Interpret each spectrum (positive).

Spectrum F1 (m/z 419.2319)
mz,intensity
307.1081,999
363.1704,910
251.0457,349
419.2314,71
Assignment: Losses from the precursor: C4H8 to 363.1704. [M+H]+ of C24H35O4P; a weak lead is CC(C)(C)c1ccc(OP(=O)(O)Oc2ccccc2C(C)(C)C)c(C(C)(C)C)c1 or something close to it. Retention time: 3.1 min.
Structure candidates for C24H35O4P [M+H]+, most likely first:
- CC(C)(C)c1ccc(OP(=O)(O)Oc2ccccc2C(C)(C)C)c(C(C)(C)C)c1: 0.20
- CC(C)(C)c1ccc(OP(=O)(O)Oc2ccc(C(C)(C)C)cc2C(C)(C)C)cc1 (in silico): 0.05
- not listed: 0.75

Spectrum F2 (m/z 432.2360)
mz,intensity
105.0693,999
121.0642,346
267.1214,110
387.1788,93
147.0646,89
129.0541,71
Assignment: Best ion formula, uncertain: C24H34NO6+. Retention time: 5.7 min.

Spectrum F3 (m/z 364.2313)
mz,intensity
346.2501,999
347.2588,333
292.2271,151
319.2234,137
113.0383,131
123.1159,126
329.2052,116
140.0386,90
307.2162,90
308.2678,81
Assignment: Low-mass fragments fit 123.1159 C9H15+, 113.0383 C9H5+. Formula: undetermined. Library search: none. Retention time: 5.4 min.

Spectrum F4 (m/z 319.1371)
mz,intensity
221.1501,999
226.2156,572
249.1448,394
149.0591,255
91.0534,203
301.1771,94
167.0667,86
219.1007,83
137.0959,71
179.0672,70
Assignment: Low-mass fragments fit 137.0959 C9H13O+, 91.0534 C7H7+. Formula: undetermined. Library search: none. Retention time: 6.7 min.

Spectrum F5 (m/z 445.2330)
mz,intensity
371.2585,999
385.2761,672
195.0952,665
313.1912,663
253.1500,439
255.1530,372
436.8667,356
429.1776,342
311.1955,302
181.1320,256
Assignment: Losses from the precursor: C5H8O4 to 313.1912. Formula: undetermined. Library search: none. Retention time: 4.0 min.

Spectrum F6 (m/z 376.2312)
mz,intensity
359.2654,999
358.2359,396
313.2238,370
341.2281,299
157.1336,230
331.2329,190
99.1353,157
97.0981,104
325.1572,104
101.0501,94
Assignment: Low-mass fragments fit 157.1336 C8H17N2O+. Formula: undetermined. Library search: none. Retention time: 2.6 min.

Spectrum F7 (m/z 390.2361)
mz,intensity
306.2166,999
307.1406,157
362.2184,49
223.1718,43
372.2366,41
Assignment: Formula candidates: C21H32N3O4+ 0.32. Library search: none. Retention time: 5.1 min.

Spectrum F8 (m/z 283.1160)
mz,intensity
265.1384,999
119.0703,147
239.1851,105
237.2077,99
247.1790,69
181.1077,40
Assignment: Best ion formula, uncertain: C14H19O6+. This scan alone may not settle the call. Some main peaks are unassigned, so the spectrum may be mixed. Retention time: 6.3 min.

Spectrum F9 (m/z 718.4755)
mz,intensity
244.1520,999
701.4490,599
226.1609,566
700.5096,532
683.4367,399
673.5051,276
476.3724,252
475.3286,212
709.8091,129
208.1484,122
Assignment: Losses from the precursor: NH3 to 701.4490, H2O + NH3 to 683.4367. Formula: undetermined. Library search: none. Retention time: 3.0 min.

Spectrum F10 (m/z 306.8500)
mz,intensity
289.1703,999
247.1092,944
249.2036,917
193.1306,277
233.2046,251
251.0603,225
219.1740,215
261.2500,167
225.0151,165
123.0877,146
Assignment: Formula: undetermined. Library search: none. Retention time: 3.9 min.

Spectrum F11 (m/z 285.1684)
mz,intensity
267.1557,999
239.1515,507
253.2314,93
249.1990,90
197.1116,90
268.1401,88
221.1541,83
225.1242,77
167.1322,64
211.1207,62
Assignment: Best ion formula, uncertain: C15H25O5+. Retention time: 5.2 min.

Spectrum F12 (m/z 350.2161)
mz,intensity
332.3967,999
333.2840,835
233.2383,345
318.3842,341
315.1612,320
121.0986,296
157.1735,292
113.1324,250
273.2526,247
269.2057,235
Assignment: Low-mass fragments fit 113.1324 C8H17+. Formula: undetermined. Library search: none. Retention time: 1.5 min.

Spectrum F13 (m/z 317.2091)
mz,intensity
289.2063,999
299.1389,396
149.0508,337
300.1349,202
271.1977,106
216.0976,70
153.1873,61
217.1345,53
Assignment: The ion is C20H29O3+. This scan alone may not settle the call. Some main peaks are unassigned, so the spectrum may be mixed. Retention time: 3.4 min.

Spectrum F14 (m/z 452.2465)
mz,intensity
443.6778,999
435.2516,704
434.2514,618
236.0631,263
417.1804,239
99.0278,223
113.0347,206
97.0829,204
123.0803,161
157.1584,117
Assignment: Low-mass fragments fit 157.1584 C10H21O+, 123.0803 C8H11O+. Formula: undetermined. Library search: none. Retention time: 3.2 min.

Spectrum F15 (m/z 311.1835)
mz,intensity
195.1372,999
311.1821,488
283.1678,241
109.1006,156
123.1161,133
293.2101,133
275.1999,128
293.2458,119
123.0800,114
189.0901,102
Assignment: Best ion formula, uncertain: C17H27O5+. The call may need more than this one scan. Retention time: 6.8 min.

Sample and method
Sample origin: Homo sapiens
Instrument: LTQ Orbitrap Velos
Study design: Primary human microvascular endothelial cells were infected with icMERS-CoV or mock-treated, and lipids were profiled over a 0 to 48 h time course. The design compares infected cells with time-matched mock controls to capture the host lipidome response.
Treatment: icMERS-CoV infection
Time: 36 h
Extract: MPLEx chloroform phase (lipids)
Material: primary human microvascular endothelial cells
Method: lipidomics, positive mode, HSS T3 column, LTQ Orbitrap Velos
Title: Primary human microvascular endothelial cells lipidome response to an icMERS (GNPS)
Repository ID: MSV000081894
